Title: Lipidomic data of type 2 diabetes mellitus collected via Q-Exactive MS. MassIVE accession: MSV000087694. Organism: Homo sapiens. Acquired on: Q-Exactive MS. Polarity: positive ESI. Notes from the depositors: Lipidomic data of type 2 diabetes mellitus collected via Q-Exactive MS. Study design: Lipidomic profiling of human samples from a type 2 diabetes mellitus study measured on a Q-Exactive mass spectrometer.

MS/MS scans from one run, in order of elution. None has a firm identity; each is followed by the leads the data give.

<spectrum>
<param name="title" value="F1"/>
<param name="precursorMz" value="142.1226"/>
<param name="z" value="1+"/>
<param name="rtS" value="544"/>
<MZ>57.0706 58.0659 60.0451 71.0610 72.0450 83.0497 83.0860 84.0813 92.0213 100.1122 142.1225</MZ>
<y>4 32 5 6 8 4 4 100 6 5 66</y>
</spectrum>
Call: Ion C8H16NO+, likely [M+H]+ of C8H15NO; structure open.
Annotated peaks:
142.1225 C8H16NO+ (precursor)
100.1122 C6H14N+ (loss of C2H2O)
84.0813 C5H10N+ (loss of C3H6O)
83.0860 C6H11+ (loss of C2H5NO)
83.0497 C5H7O+ (loss of C3H9N)
72.0450 C3H6NO+ (loss of C5H10)
60.0451 C2H6NO+ (loss of C6H10)
58.0659 C3H8N+ (loss of C5H8O)
57.0706 C4H9+ (loss of C4H7NO)

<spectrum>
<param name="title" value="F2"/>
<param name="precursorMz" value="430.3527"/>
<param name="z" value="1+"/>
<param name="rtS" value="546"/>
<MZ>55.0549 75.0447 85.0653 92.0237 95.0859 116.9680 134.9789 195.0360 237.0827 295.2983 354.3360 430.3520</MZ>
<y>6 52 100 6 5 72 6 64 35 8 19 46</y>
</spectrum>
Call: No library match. No formula scored well. Low-mass fragments fit 95.0859 C7H11+, 85.0653 C5H9O+, 75.0447 C3H7O2+, 55.0549 C4H7+.

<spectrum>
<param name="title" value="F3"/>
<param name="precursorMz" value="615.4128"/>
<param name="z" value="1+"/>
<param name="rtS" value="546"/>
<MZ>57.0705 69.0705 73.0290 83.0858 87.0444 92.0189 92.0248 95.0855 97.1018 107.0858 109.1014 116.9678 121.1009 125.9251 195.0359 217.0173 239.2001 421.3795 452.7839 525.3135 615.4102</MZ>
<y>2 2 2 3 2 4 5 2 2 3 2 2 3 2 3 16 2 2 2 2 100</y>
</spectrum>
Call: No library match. No formula scored well. Low-mass fragments fit 109.1014 C8H13+, 107.0858 C8H11+, 97.1018 C7H13+, 95.0855 C7H11+, 92.0248 C4H2N3+, 87.0444 C4H7O2+, 83.0858 C6H11+, 73.0290 C3H5O2+, 69.0705 C5H9+, 57.0705 C4H9+.

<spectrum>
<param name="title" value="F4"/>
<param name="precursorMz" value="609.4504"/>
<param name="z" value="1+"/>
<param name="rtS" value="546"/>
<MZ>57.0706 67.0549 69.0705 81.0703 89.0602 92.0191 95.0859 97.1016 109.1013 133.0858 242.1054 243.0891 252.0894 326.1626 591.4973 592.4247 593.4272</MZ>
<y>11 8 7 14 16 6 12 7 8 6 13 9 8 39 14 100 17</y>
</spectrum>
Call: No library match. No formula scored well. Losses from the precursor: NH3 to 592.4247. Low-mass fragments fit 133.0858 C6H13O3+, 109.1013 C8H13+, 97.1016 C7H13+, 95.0859 C7H11+, 89.0602 C4H9O2+, 81.0703 C6H9+, 69.0705 C5H9+, 67.0549 C5H7+.

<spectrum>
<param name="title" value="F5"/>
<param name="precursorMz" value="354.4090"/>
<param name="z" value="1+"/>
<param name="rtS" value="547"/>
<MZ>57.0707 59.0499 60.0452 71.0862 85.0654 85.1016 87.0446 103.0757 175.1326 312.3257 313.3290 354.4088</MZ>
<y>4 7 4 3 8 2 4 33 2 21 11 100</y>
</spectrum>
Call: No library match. No formula scored well. Low-mass fragments fit 103.0757 C5H11O2+, 87.0446 C4H7O2+, 85.0654 C5H9O+, 71.0862 C5H11+.

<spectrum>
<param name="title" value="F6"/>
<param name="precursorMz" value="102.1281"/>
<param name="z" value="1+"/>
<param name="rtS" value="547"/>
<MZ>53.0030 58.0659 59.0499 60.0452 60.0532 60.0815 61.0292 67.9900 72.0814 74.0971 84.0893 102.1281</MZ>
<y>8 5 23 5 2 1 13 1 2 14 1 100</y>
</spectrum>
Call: Tentative composition C6H16N+.

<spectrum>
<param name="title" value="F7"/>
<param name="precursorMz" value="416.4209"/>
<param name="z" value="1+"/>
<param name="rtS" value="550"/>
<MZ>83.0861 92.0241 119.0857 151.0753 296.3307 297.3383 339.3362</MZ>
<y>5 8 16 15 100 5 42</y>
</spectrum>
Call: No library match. No formula scored well. Low-mass fragments fit 119.0857 C9H11+, 92.0241 C4H2N3+, 83.0861 C6H11+.

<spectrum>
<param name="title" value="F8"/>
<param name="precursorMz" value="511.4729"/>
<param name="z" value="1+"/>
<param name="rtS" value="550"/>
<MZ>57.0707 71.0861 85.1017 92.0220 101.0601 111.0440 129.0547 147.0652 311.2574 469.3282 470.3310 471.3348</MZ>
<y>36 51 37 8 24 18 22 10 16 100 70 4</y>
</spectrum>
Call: The ion is C32H63O4+.
Annotated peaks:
147.0652 C6H11O4+
129.0547 C6H9O3+
111.0440 C6H7O2+
101.0601 C5H9O2+
85.1017 C6H13+
71.0861 C5H11+
57.0707 C4H9+
